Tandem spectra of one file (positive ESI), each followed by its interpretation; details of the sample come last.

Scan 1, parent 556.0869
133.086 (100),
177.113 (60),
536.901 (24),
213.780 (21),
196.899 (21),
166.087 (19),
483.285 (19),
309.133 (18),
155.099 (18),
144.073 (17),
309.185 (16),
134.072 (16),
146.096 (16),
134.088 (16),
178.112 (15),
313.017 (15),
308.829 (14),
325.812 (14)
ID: Fragments with one fitting formula: 146.096 C10H12N+. RT 258 s.

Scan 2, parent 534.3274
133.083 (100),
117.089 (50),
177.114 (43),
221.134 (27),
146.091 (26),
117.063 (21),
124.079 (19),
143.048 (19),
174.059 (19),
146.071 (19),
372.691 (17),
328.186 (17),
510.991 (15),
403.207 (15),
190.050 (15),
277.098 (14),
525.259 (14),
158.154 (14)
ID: Fragments with one fitting formula: 158.154 C9H20NO+, 146.091 C5H12N3O2+. RT 278 s.

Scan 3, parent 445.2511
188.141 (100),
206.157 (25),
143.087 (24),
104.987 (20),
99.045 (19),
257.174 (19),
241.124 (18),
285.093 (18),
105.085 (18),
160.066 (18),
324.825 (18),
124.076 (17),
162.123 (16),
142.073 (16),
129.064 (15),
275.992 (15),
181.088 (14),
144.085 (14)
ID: Fragments with one fitting formula: 162.123 C6H16N3O2+, 99.045 C5H7O2+. RT 303 s.

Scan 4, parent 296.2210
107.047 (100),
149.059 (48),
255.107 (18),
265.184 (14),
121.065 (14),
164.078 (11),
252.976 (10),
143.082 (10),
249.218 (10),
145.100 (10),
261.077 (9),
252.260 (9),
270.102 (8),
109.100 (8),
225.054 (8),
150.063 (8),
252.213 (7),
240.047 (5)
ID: Best ion formula, uncertain: C17H30NO3+. Some main peaks are unassigned, so the spectrum may be mixed. RT 344 s.

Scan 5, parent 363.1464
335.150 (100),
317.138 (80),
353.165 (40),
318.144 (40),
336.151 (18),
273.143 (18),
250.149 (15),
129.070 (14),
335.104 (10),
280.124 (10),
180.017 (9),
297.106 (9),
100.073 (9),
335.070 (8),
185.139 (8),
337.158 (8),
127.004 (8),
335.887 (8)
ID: Neutral losses: CO to 335.150. Fragments with one fitting formula: 129.070 C10H9+. RT 344 s.

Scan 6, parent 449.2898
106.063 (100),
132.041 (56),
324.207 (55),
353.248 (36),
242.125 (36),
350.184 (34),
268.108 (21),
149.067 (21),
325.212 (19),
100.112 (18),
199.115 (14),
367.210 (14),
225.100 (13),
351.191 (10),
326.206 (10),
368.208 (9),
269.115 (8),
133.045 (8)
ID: Ion formula C27H37N4O2+; adduct and structure open. Some main peaks are unassigned, so the spectrum may be mixed. RT 350 s.

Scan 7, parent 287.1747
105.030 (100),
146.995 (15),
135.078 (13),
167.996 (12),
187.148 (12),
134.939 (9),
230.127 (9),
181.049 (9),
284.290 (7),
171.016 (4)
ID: Best ion formula, uncertain: C17H23N2O2+. Some main peaks are unassigned, so the spectrum may be mixed. RT 351 s.

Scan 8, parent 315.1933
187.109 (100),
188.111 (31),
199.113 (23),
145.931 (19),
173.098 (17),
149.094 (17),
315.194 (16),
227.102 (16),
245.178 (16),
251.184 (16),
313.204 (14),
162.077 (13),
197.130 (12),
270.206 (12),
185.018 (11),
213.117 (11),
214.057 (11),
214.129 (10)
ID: Best ion formula, uncertain: C20H27O3+. Some main peaks are unassigned, so the spectrum may be mixed. RT 353 s.

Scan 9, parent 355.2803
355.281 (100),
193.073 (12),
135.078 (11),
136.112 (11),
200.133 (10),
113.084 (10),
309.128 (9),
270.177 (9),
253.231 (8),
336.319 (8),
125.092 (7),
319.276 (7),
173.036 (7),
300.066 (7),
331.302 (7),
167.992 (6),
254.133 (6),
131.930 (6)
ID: Best ion formula, uncertain: C21H39O4+. A better scan would help confirm this. RT 417 s.

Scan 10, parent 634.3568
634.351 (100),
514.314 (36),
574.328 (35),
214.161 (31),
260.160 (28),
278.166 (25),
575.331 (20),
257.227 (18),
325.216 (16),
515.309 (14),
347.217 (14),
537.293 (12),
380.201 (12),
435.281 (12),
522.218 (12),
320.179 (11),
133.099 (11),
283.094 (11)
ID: Best ion formula, uncertain: C30H48N7O8+. This spectrum alone may not be enough to confirm it. RT 421 s.
Annotated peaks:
  m/z 257.227 C19H29+
  m/z 320.179 C13H26N3O6+
  m/z 325.216 C22H29O2+
  m/z 537.293 C26H41N4O8+
  m/z 634.351 precursor

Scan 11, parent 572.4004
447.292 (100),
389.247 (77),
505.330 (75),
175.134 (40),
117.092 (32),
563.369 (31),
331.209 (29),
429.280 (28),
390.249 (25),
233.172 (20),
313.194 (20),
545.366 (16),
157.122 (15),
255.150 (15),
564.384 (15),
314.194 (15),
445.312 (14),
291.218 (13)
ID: Fragments with one fitting formula: 117.092 C6H13O2+. RT 450 s.

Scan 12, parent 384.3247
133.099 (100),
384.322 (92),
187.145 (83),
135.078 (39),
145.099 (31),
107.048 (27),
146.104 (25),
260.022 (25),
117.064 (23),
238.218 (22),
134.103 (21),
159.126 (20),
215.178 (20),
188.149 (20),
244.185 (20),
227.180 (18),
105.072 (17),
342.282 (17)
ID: Best ion formula, uncertain: C26H42NO+. Some main peaks are unassigned, so the spectrum may be mixed. RT 458 s.

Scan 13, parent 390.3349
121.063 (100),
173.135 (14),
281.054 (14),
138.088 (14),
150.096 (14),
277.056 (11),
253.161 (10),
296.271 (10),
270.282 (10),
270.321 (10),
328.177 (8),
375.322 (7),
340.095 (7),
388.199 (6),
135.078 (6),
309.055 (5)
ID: Best ion formula, uncertain: C25H44NO2+. Some main peaks are unassigned, so the spectrum may be mixed. RT 460 s.

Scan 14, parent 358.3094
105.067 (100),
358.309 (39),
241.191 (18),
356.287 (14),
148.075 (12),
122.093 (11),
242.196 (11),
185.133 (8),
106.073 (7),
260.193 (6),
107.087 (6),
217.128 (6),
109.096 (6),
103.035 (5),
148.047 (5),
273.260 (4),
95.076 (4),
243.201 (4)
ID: Best ion formula, uncertain: C24H40NO+. Some main peaks are unassigned, so the spectrum may be mixed. RT 464 s.

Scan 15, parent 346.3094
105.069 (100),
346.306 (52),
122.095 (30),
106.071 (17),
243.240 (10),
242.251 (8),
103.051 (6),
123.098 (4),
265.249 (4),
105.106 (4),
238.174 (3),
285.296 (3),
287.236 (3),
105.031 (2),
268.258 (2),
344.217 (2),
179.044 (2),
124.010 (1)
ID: Best ion formula, uncertain: C21H41NNaO+. Another ion of the same compound would help confirm this. RT 470 s.
Annotated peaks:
  m/z 105.069 C8H9+
  m/z 122.095 C6H13NNa+
  m/z 346.306 precursor

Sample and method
Organism or sample type: Trachymyrmex septentrionalis fungus garden
Instrument: maXis
Run details: extract: DCM:MeOH 2:1; material: fungus garden; method: C18 UHPLC, maXis Q-TOF ESI
Dataset: 20180213 NSF FGA metadata MassIVE
